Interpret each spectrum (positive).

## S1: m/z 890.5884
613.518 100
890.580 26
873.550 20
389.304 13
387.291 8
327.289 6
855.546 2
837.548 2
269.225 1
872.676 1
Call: Ion C50H85NO10P+, likely [M+NH4]+ of C50H81O10P; structure open. Class: Glycerophospholipids. A better scan would help confirm this. Retention 5.5 min.
Fragment ions: m/z 327.289 C20H39O3+; m/z 387.291 C25H39O3+; m/z 389.304 C25H41O3+; m/z 613.518 C40H69O4+

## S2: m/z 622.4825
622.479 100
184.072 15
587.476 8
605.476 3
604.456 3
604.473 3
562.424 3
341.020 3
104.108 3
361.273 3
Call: Tentatively the lipid PC O-25:0 (C33H68NO7P, [M+H]+). A better scan would help confirm this. Retention 5.5 min.
Fragment ions: m/z 104.108 C5H14NO+; m/z 184.072 C9H12O4+•; m/z 562.424 C30H61NO6P+ (C3H8O lost); m/z 604.473 C33H67NO6P+ (H2O lost); m/z 622.479 C33H69NO7P+ (precursor)

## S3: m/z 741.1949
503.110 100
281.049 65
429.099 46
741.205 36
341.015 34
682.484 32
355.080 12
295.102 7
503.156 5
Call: Likely siloxane background ion. Retention 5.5 min.

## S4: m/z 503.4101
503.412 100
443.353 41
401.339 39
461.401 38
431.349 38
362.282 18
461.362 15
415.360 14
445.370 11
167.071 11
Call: Tentative composition C32H55O4+. Retention 5.6 min.
Fragment ions: m/z 167.071 C9H11O3+; m/z 362.282 C23H38O3+•; m/z 415.360 C28H47O2+ (C4H8O2 lost); m/z 443.353 C29H47O3+ (C3H8O lost); m/z 445.370 C29H49O3+ (C3H6O lost); m/z 461.362 C29H49O4+ (C3H6 lost); m/z 461.401 C30H53O3+ (C2H2O lost); m/z 503.412 C32H55O4+ (precursor)

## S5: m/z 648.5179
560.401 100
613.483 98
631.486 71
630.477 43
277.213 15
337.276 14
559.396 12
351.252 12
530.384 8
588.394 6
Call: Tentative composition C39H70NO6+. Retention 5.7 min.

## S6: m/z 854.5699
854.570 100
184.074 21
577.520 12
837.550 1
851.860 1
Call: Tentative composition C50H81NO8P+. Class: Glycerophospholipids. Retention 5.7 min.
Fragment ions: m/z 184.074 C5H15NO4P+; m/z 577.520 C37H69O4+; m/z 854.570 C50H81NO8P+ (precursor)

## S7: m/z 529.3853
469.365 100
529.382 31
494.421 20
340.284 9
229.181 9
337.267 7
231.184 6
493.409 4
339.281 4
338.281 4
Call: Tentative composition C31H54NaO5+. Retention 5.7 min.
Fragment ions: m/z 229.181 C13H25O3+; m/z 469.365 C29H50NaO3+ (C2H4O2 lost); m/z 529.382 C31H54NaO5+ (precursor)

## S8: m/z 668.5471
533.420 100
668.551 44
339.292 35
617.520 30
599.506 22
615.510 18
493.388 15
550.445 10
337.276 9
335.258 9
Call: Tentative composition C39H74NO7+. A better scan would help confirm this. Retention 5.7 min.

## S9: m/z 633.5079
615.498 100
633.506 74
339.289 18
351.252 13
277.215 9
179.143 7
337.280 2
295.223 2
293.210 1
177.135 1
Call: Tentative composition C39H69O6+. Retention 5.9 min.
Fragment ions: m/z 179.143 C12H19O+; m/z 277.215 C18H29O2+; m/z 339.289 C21H39O3+; m/z 351.252 C21H35O4+; m/z 615.498 C39H67O5+ (H2O lost); m/z 633.506 C39H69O6+ (precursor)

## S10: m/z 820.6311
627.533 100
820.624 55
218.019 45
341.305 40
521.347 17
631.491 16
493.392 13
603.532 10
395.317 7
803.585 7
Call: Tentative composition C47H87N3O6P+. Another ion of the same compound would help confirm this. Retention 6.0 min.

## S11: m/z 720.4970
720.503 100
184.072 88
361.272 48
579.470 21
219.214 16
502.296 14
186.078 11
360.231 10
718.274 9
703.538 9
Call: Ion formula C41H71NO7P+; adduct and structure open. A better scan would help confirm this. Retention 6.0 min.

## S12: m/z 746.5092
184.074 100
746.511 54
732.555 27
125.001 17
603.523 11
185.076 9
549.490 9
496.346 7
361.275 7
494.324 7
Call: Tentative composition C43H73NO7P+. Class: Glycerophospholipids. A better scan would help confirm this. Retention 6.0 min.
Fragment ions: m/z 125.001 C2H6O4P+; m/z 184.074 C5H15NO4P+; m/z 361.275 C23H37O3+; m/z 494.324 C24H49NO7P+; m/z 549.490 C35H65O4+; m/z 746.511 C43H73NO7P+ (precursor)

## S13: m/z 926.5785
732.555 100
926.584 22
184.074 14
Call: Tentative composition C47H86NNaO13P+. Another ion of the same compound would help confirm this. Retention 6.1 min.

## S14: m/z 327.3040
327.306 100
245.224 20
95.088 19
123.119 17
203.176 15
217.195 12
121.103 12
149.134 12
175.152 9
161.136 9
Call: Ion formula C24H39+; adduct and structure open. Retention 6.1 min.

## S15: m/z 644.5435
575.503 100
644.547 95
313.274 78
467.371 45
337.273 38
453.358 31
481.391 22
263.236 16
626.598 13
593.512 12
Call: Tentative composition C37H74NO7+. Retention 6.1 min.

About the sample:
Organism or sample type: Rattus norvegicus
Run details: method: QTOF positive mode; material: mammary gland fat pad
Study: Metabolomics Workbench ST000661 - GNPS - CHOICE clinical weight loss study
